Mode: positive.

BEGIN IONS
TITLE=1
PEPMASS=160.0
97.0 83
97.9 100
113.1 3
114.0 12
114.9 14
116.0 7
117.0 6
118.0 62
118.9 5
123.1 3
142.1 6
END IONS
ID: Reads as inorganic or metal-containing ion. Observed at 194 s.

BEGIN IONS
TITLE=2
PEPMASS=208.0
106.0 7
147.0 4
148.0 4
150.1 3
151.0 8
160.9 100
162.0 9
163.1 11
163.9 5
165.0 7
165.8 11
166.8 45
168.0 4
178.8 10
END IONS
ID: Reads as inorganic or metal-containing ion. Observed at 195 s.

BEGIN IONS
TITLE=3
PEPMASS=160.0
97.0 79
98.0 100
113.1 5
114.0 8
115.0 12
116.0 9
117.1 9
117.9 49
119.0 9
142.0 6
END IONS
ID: Reads as inorganic or metal-containing ion. A better scan would help confirm this. Observed at 199 s.

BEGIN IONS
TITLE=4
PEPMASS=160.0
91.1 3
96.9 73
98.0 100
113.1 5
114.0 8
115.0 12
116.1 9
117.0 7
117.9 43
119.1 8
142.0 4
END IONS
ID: Reads as inorganic or metal-containing ion. Observed at 202 s.

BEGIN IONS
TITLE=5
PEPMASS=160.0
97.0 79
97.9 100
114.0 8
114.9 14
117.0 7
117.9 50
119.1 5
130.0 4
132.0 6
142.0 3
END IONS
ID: Reads as inorganic or metal-containing ion. Observed at 203 s.

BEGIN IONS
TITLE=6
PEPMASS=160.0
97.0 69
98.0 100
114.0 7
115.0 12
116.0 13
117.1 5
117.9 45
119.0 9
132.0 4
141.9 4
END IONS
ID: Reads as inorganic or metal-containing ion. A better scan would help confirm this. Observed at 205 s.

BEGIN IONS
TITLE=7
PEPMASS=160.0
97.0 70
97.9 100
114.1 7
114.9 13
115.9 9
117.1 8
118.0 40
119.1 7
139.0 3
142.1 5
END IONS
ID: Reads as inorganic or metal-containing ion. Observed at 208 s.

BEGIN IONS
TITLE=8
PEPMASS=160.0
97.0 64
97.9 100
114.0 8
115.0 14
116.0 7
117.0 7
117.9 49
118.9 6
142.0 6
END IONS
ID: Reads as inorganic or metal-containing ion. Observed at 211 s.

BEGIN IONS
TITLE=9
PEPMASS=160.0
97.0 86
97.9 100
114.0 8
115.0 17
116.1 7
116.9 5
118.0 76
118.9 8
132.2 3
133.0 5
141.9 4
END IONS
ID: Reads as inorganic or metal-containing ion. Observed at 212 s.

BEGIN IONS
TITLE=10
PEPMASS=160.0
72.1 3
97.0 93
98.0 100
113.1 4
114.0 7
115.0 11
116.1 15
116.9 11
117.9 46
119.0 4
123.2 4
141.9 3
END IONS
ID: Reads as inorganic or metal-containing ion. Observed at 214 s.

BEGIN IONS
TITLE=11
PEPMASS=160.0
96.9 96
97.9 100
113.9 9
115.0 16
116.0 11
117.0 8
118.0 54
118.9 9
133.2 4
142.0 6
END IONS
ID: Reads as inorganic or metal-containing ion. Observed at 221 s.

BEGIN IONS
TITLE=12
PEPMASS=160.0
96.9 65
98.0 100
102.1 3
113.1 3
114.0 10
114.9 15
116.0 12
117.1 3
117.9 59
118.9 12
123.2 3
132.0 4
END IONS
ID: Reads as inorganic or metal-containing ion. Observed at 241 s.

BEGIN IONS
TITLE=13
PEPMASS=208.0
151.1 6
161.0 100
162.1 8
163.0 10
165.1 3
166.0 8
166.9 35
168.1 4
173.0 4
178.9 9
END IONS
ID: Reads as inorganic or metal-containing ion. Observed at 254 s.

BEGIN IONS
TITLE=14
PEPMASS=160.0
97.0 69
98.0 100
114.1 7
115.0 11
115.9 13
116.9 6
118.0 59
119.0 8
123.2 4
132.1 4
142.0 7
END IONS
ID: Reads as inorganic or metal-containing ion. Observed at 256 s.

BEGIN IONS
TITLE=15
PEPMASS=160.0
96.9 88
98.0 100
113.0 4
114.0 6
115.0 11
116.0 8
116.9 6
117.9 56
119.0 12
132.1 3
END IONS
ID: Reads as inorganic or metal-containing ion. Observed at 259 s.

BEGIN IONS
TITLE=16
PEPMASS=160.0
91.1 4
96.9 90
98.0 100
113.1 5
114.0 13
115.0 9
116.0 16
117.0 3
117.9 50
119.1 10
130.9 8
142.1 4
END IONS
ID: Reads as inorganic or metal-containing ion. Observed at 261 s.

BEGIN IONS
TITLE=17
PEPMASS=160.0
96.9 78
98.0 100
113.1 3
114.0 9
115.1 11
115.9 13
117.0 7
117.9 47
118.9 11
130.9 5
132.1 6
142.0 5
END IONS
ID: Reads as inorganic or metal-containing ion. Observed at 262 s.

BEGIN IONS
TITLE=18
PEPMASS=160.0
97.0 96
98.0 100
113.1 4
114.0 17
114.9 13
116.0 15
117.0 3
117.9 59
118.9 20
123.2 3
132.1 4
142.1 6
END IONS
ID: Reads as inorganic or metal-containing ion. Observed at 267 s.

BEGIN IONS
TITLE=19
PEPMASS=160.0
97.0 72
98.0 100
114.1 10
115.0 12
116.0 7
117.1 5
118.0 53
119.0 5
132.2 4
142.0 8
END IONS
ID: Reads as inorganic or metal-containing ion. Observed at 269 s.

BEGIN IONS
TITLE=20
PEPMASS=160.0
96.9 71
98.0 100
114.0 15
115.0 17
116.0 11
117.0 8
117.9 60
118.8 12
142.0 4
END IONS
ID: Reads as inorganic or metal-containing ion. Observed at 271 s.

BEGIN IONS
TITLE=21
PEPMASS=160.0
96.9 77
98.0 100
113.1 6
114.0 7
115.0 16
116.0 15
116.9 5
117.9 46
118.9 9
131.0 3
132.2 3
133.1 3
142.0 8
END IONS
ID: Reads as inorganic or metal-containing ion. Observed at 274 s.

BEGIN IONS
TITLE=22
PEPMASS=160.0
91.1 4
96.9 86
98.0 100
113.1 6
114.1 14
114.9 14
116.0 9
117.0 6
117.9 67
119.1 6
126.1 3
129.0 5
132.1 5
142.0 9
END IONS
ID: Reads as inorganic or metal-containing ion. Observed at 282 s.

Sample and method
Sample origin: Thalassiosira pseudonana
Acquired on: Thermo Scientific LTQ FT Ultra
Preparation in this study: Extracts reconstituted in 90:10 water:acetonitrile; reverse-phase Synergi Fusion-RP column; LTQ FT Ultra, ESI positive, m/z 100-1000.
Run details: extract: 90:10 water:acetonitrile; method: reverse phase LC, LTQ FT Ultra, ESI positive
Dataset: MetaboLights MTBLS144 - GNPS Dissolved organic matter produced by Thalassiosira pseudonana
Repository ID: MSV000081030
